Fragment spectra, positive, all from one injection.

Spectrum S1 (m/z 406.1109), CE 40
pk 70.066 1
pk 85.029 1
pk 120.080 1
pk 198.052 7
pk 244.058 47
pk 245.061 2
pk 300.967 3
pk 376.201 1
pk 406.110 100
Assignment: Likely formula C17H21NO9 ([M+Na]+, ion C17H21NNaO9+). Confidence 0.85. tR 317 s.
Peak assignments: 406.110 C17H21NNaO9+ precursor; 244.058 C11H11NNaO4+ (C6H10O5 lost); 198.052 C10H9NNaO2+

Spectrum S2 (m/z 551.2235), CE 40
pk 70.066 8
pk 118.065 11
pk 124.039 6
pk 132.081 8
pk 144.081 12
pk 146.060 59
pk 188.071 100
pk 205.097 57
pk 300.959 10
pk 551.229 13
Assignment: Fragments with one fitting formula: 144.081 C10H10N+, 132.081 C9H10N+, 118.065 C8H8N+, 70.066 C4H8N+. tR 316 s.

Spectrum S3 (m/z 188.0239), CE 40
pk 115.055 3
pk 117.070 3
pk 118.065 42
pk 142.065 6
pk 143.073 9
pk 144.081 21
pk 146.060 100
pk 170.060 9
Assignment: Unknown. The spectrum may be mixed. tR 317 s.

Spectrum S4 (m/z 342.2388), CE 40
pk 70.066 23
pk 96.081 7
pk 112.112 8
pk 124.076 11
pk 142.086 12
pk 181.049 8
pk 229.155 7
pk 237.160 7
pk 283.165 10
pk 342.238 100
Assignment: Best ion formula, uncertain: C17H32N3O4+. Confidence 0.77. tR 316 s.
Peak assignments: 342.238 C17H32N3O4+ precursor; 283.165 C14H23N2O4+ (C3H9N lost); 237.160 C13H21N2O2+ (C4H11NO2 lost); 229.155 C11H21N2O3+ (C6H11NO lost); 181.049 C9H9O4+ (C8H23N3 lost); 142.086 C7H12NO2+; 124.076 C7H10NO+; 112.112 C7H14N+; 96.081 C6H10N+; 70.066 C4H8N+

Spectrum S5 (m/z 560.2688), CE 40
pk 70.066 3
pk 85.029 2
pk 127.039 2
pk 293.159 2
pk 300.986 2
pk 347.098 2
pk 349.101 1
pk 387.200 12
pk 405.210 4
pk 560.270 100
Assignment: Fragments with one fitting formula: 85.029 C4H5O2+, 70.066 C4H8N+. tR 317 s.

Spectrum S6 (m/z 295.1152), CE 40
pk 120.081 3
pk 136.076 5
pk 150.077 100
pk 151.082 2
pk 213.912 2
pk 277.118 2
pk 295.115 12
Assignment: Best ion formula, uncertain: C11H15N6O4+. Confidence 0.56. tR 317 s.
Structure candidates for C11H14N6O4 [M+H]+, most likely first: CNc1ncnc2c1ncn2C1OC(C(=O)O)C(N)C1O (0.17); CC(O)C(NC(=O)N(C)c1ncnc2nc[nH]c12)C(=O)O (0.04); not listed (0.79)
Peak assignments: 295.115 C11H15N6O4+ precursor; 136.076 C8H10NO+ (C3H5N5O3 lost)

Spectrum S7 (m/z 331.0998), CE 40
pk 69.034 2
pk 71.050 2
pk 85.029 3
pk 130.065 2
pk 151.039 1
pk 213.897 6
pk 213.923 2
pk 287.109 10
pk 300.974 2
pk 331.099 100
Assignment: Fragments with one fitting formula: 130.065 C9H8N+, 85.029 C4H5O2+, 71.050 C4H7O+, 69.034 C4H5O+. tR 317 s.

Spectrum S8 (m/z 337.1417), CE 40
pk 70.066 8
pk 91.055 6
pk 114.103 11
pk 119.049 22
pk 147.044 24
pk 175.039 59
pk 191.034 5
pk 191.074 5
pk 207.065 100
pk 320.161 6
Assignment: Fragments with one fitting formula: 114.103 C5H12N3+, 91.055 C7H7+, 70.066 C4H8N+. The spectrum may be mixed. tR 317 s.

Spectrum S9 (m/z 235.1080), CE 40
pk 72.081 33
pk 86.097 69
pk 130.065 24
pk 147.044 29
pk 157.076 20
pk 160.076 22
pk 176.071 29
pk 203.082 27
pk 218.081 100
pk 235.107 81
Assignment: Losses from the precursor: NH3 to 218.081. Candidate ion formulas, none certain: C12H15N2O3+ (95% of fragment height). Top candidate: [M+H]+ of C12H14N2O3. Assuming C12H15N2O3+: fragments: 218.081 C12H12NO3+, 203.082 C11H11N2O2+, 176.071 C10H10NO2+, 160.076 C10H10NO+, 157.076 C10H9N2+, 147.044 C9H7O2+, 130.065 C9H8N+, 72.081 C4H10N+. The spectrum may be mixed. tR 317 s.

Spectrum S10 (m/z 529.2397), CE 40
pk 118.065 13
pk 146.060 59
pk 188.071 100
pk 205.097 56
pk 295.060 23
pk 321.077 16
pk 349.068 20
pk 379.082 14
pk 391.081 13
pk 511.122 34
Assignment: Fragments with one fitting formula: 118.065 C8H8N+. tR 317 s.

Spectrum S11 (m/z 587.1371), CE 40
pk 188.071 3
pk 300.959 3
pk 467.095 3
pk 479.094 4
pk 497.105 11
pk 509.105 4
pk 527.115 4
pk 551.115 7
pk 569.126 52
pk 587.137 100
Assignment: [M+Na]+ of C26H28O14; best candidate, uncertain: Schaftoside, O=c1cc(-c2ccc(O)cc2)oc2c(C3OCC(O)C(O)C3O)c(O)c(C3OC(CO)C(O)C(O)C3O)c(O)c12. Likely class: Flavonoids. Confidence 0.61. tR 316 s.
Structure candidates for C26H28O14 [M+Na]+, most likely first: Schaftoside, O=c1cc(-c2ccc(O)cc2)oc2c(C3OCC(O)C(O)C3O)c(O)c(C3OC(CO)C(O)C(O)C3O)c(O)c12 (0.61); Isoschaftoside, O=c1cc(-c2ccc(O)cc2)oc2c(C3OC(CO)C(O)C(O)C3O)c(O)c(C3OCC(O)C(O)C3O)c(O)c12 (0.11); COc1ccc(-c2cc(=O)c3c(O)c(C4OCC(O)C(O)C4O)c(O)c(C4OCC(O)C(O)C4O)c3o2)cc1O (0.03); not listed (0.25)
Peak assignments: 587.137 C26H28NaO14+ precursor; 569.126 C26H26NaO13+ (H2O lost); 527.115 C24H24NaO12+ (C2H4O2 lost); 509.105 C24H22NaO11+ (C2H6O3 lost); 497.105 C23H22NaO11+ (C3H6O3 lost); 479.094 C23H20NaO10+ (C3H8O4 lost); 467.095 C22H20NaO10+ (C4H8O4 lost)

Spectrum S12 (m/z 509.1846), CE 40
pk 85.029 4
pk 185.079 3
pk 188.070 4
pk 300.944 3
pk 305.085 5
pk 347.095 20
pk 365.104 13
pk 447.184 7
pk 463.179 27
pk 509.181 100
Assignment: Losses from the precursor: CH2O2 to 463.179, C12H20O10 to 185.079. Fragments with one fitting formula: 85.029 C4H5O2+. tR 316 s.

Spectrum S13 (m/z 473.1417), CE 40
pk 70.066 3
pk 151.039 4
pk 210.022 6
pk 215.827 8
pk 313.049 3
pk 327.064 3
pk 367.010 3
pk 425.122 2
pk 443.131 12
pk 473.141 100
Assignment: Losses from the precursor: CH2O to 443.131. Fragments with one fitting formula: 70.066 C4H8N+. tR 317 s.

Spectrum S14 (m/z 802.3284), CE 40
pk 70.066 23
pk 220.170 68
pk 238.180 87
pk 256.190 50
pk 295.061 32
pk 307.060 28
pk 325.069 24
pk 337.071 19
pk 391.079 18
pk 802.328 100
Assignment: Fragments with one fitting formula: 70.066 C4H8N+. tR 316 s.

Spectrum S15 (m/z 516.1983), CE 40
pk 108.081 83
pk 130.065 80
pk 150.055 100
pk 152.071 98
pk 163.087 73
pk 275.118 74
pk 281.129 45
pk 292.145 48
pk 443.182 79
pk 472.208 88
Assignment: Likely formula C25H29N3O9 ([M+H]+, ion C25H30N3O9+). Confidence 0.84. The spectrum may be mixed. tR 317 s.
Structure candidates for C25H29N3O9 [M+H]+, most likely first: Cc1ncc(COC2OC(CO)C(O)C(O)C2O)c(C2NC(C(=O)O)Cc3c2[nH]c2ccccc32)c1O (in silico) (0.21); not listed (0.79)
Peak assignments: 472.208 C24H30N3O7+ (CO2 lost); 443.182 C23H27N2O7+ (C2H3NO2 lost); 292.145 C18H18N3O+; 281.129 C17H17N2O2+; 275.118 C18H15N2O+; 163.087 C9H11N2O+; 152.071 C8H10NO2+; 150.055 C8H8NO2+; 130.065 C9H8N+; 108.081 C7H10N+

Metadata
Species: Triticum aestivum
Instrument: Thermo Q Exactive HF-X Orbitrap
Strain: Zhengmai 7698
Material: grain
Method: positive polarity, C18
Extract: 80% methanol
This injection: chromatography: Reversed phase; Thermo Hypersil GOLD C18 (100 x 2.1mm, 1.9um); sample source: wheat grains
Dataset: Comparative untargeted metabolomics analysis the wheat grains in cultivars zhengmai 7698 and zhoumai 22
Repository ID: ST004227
